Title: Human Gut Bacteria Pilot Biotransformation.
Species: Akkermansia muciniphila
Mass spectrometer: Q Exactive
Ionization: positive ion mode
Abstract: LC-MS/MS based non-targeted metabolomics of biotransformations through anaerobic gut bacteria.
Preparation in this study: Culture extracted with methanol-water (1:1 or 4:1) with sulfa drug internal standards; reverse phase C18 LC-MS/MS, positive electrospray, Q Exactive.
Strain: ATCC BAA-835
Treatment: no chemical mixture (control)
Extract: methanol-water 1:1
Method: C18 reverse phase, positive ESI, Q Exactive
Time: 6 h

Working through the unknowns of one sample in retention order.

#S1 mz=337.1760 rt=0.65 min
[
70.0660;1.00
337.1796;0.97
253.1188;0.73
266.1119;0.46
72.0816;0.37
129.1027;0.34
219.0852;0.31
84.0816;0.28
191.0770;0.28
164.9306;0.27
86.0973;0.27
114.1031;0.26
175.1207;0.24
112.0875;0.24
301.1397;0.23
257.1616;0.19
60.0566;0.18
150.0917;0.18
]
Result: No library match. Formula: undetermined. Fragments with one fitting formula: 150.0917 C9H12NO+, 129.1027 C6H13N2O+, 114.1031 C5H12N3+, 112.0875 C5H10N3+, 86.0973 C5H12N+, 84.0816 C5H10N+, 72.0816 C4H10N+, 70.0660 C4H8N+.

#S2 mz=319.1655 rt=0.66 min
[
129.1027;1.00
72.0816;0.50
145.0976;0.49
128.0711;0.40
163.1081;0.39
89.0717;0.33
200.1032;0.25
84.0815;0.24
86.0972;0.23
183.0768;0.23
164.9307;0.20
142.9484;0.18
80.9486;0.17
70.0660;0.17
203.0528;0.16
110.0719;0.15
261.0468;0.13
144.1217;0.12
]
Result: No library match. Tentative formulas, best first: C17H23N2O4+ (score 0.87, explains 64%). If right, neutral C17H22N2O4, [M+H]+. Under C17H23N2O4+: assigned ions: 183.0768 C8H11N2O3+, 163.1081 C6H15N2O3+, 145.0976 C6H13N2O2+, 129.1027 C6H13N2O+, 128.0711 C6H10NO2+, 89.0717 C3H9N2O+, 86.0972 C5H12N+, 84.0815 C5H10N+, 72.0816 C4H10N+, 70.0660 C4H8N+.

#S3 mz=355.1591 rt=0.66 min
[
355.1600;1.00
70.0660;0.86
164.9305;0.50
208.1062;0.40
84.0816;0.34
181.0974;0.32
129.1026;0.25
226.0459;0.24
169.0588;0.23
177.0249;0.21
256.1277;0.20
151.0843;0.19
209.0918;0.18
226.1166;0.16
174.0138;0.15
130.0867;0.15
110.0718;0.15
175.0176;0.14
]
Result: Likely formula C13H24N4O6 ([M+Na]+, ion C13H24N4NaO6+). Another ion of the same compound would help confirm this. Estimated probability 0.83.
Fragment ions: 70.0660 C4H8N+; 84.0816 C5H10N+; 110.0718 C5H8N3+; 129.1026 C6H13N2O+; 130.0867 C6H12NO2+; 151.0843 C6H12N2NaO+; 169.0588 C5H10N2NaO3+; 181.0974 C9H13N2O2+; 208.1062 C8H15N3NaO2+; 209.0918 C10H13N2O3+; 226.1166 C8H17N3NaO3+; 256.1277 C9H19N3NaO4+ loss of C4H5NO2; 355.1600 precursor
